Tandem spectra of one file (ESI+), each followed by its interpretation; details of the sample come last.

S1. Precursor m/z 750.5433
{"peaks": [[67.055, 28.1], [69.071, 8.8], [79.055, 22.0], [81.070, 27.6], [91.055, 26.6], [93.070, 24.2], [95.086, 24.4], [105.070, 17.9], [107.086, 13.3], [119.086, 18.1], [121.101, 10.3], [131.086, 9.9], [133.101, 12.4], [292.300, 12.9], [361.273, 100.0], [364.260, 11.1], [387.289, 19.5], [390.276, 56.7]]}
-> The ion is C43H77NO7P+. Class: Glycerophospholipids. RT 18.7 min.
Fragment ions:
  390.276 C24H38O4+•
  133.101 C10H13+
  131.086 C10H11+
  121.101 C9H13+
  119.086 C9H11+
  107.086 C8H11+
  105.070 C8H9+
  95.086 C7H11+
  93.070 C7H9+
  91.055 C7H7+
  81.070 C6H9+
  79.055 C6H7+
  69.071 C5H9+
  67.055 C5H7+

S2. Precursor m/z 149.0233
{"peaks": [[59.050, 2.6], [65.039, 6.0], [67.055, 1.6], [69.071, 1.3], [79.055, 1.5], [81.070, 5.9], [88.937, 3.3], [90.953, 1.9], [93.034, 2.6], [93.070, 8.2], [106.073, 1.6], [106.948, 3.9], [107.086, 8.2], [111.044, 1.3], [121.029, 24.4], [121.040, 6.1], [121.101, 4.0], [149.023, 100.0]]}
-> The ion is C8H5O3+. Possibly formed in the source. RT 18.9 min.

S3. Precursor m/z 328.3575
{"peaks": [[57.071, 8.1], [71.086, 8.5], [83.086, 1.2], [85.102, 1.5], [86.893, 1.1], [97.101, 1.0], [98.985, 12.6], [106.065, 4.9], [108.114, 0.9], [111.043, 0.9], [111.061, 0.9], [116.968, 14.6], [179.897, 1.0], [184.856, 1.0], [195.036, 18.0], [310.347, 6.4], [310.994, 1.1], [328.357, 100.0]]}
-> Ion formula probably C21H46NO+. Possibly formed in the source. RT 18.9 min.

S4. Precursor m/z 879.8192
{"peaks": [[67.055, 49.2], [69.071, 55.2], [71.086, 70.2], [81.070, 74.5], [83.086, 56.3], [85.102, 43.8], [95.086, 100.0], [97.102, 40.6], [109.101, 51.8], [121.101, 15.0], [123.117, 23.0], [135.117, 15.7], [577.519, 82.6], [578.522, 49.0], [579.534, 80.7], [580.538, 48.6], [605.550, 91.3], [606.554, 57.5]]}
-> Ion formula probably C55H108NO6+. RT 19.1 min.

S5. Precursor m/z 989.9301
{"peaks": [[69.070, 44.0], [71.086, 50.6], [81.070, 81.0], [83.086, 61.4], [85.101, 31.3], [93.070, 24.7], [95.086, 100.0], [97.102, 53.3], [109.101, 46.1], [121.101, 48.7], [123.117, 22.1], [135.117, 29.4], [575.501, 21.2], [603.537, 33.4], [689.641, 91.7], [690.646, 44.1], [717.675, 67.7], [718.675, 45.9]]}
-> The ion is C63H122NO6+. Class: Glycerolipids. What was isolated is the M+1 isotope of that ion. RT 20.0 min.

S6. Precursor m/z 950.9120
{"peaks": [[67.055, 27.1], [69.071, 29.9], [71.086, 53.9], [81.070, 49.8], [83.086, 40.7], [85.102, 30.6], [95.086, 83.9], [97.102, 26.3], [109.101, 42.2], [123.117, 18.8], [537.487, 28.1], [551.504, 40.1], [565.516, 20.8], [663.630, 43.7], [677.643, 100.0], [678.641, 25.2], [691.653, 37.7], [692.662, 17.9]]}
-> The ion is C60H120NO6+. Class: Glycerolipids. RT 20.0 min.
Fragment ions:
  678.641 C43H84NO4+
  663.630 C43H83O4+
  551.504 C35H67O4+
  123.117 C9H15+
  109.101 C8H13+
  97.102 C7H13+
  95.086 C7H11+
  85.102 C6H13+
  83.086 C6H11+
  81.070 C6H9+
  71.086 C5H11+
  69.071 C5H9+
  67.055 C5H7+

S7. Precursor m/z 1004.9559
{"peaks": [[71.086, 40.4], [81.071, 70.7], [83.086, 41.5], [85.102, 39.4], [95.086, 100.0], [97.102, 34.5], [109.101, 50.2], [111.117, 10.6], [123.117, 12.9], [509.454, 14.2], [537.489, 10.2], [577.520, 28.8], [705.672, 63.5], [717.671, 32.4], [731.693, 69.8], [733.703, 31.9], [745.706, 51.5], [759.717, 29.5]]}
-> Ion formula probably C64H126NO6+. RT 20.3 min.
Fragment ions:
  731.693 C48H91O4+
  577.520 C37H69O4+
  123.117 C9H15+
  111.117 C8H15+
  109.101 C8H13+
  97.102 C7H13+
  95.086 C7H11+
  85.102 C6H13+
  83.086 C6H11+
  81.071 C6H9+
  71.086 C5H11+

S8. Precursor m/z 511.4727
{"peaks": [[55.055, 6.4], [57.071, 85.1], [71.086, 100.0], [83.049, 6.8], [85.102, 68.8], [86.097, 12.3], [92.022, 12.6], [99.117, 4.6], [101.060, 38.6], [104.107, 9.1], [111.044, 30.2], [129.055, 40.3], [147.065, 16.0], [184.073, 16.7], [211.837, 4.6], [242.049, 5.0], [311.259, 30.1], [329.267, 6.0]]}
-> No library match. No confident formula. Fragments with one fitting formula: 129.055 C6H9O3+, 111.044 C6H7O2+, 104.107 C5H14NO+, 101.060 C5H9O2+, 85.102 C6H13+, 83.049 C5H7O+, 71.086 C5H11+. RT 22.1 min.

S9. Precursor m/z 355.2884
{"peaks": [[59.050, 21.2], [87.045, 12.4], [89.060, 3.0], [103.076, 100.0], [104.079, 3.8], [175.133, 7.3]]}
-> C17H40NO6+; most likely C17H36O6 as [M+NH4]+. No structure assigned. Class: Organooxygen compounds. What was isolated is the M+1 isotope of that ion. RT 22.7 min.

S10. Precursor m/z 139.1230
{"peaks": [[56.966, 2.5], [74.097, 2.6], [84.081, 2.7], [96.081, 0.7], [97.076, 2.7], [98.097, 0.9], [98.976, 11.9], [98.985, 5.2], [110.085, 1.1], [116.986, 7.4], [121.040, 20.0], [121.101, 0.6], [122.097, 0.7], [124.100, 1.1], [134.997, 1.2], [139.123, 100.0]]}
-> Ion formula probably C8H15N2+. The call may need more than this one scan. RT 23.3 min.

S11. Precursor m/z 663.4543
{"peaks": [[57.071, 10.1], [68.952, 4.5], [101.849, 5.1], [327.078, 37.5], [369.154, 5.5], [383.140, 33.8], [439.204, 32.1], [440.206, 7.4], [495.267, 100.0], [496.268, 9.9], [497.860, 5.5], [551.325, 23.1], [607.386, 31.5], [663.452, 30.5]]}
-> Ion formula probably C42H64O4P+. The call may need more than this one scan. RT 24.2 min.
Fragment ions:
  663.452 precursor
  495.267 C30H40O4P+ loss of C12H24
  439.204 C26H32O4P+
  327.078 C18H16O4P+
  57.071 C4H9+
Possible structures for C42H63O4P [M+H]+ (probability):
  Tris(2,4-di-tert-butylphenyl)phosphate, CC(C)(C)c1ccc(OP(=O)(Oc2ccc(C(C)(C)C)cc2C(C)(C)C)Oc2ccc(C(C)(C)C)cc2C(C)(C)C)c(C(C)(C)C)c1: 12%
  tris[4-(2,4,4-trimethylpentan-2-yl)phenyl] phosphate, CC(C)(C)CC(C)(C)c1ccc(OP(=O)(Oc2ccc(C(C)(C)CC(C)(C)C)cc2)Oc2ccc(C(C)(C)CC(C)(C)C)cc2)cc1: 3%
  tris(4-octylphenyl) phosphate, CCCCCCCCc1ccc(OP(=O)(Oc2ccc(CCCCCCCC)cc2)Oc2ccc(CCCCCCCC)cc2)cc1: 3%
  tris(3,5-ditert-butylphenyl) phosphate, CC(C)(C)c1cc(OP(=O)(Oc2cc(C(C)(C)C)cc(C(C)(C)C)c2)Oc2cc(C(C)(C)C)cc(C(C)(C)C)c2)cc(C(C)(C)C)c1: 3%
  other: 79%

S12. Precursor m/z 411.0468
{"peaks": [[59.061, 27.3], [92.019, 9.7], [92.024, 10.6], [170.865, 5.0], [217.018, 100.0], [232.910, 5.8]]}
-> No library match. Candidate ion formulas, none certain: C17H11ClF3N4O3+ (82% of fragment height). Fragments with one fitting formula: 92.024 C4H2N3+, 59.061 C2H7N2+. RT 24.3 min.

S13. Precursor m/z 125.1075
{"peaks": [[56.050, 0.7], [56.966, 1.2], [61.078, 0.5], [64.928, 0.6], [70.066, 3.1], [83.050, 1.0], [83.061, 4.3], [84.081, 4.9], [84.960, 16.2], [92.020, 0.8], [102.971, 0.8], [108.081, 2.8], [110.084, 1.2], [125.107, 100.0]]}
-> Ion formula probably C7H13N2+. RT 24.4 min.

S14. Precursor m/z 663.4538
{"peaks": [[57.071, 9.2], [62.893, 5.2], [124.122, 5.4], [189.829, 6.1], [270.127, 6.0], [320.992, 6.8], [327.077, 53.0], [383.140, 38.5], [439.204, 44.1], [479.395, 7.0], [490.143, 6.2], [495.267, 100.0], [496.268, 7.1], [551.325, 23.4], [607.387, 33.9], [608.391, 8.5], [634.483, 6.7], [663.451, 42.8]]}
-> The ion is C42H64O4P+. A better scan would help confirm this. RT 24.8 min.

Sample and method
Organism or sample type: Homo sapiens
MS platform: Q-Exactive MS
Study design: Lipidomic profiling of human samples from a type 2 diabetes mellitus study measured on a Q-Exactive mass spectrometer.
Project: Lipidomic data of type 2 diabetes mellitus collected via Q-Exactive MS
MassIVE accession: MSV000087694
